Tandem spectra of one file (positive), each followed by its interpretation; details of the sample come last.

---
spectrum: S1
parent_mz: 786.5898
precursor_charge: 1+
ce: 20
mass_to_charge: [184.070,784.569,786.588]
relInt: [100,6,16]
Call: Ion formula probably C44H85NO8P+. Class: Glycerophospholipids. A better scan would help confirm this. Confidence 0.87. Retention 11.9 min.
Fragment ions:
786.588: C44H85NO8P+ (precursor)
184.070: C5H15NO4P+

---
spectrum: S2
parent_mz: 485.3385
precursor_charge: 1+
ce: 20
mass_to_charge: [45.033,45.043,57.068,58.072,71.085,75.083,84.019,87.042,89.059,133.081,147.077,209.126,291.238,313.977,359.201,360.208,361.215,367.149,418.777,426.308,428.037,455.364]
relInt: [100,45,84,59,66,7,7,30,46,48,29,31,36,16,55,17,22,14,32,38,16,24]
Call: Ion formula probably C27H49O7+. A better scan would help confirm this. Retention 11.9 min.

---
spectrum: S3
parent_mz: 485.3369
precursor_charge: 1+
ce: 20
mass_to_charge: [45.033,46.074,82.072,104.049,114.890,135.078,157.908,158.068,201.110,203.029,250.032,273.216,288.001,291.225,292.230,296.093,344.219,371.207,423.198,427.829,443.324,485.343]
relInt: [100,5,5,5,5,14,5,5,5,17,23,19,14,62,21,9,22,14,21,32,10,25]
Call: Neutral losses: C2H2O to 443.324. Low-mass fragments fit 45.033 C2H5O+. No confident formula. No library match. Retention 11.9 min.

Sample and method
Organism or sample type: Homo sapiens
Acquired on: Bruker TIMS tof MS
Extract: untreated raw urine
Material: urine
Sample metadata: factor: Metabolite peak Area; sample source: Urine; chromatography: Reversed phase; Bruker Intensity Solo 1.8 C18-2 (2.1 × 100 mm 1.8 μm 90 Å)
Project: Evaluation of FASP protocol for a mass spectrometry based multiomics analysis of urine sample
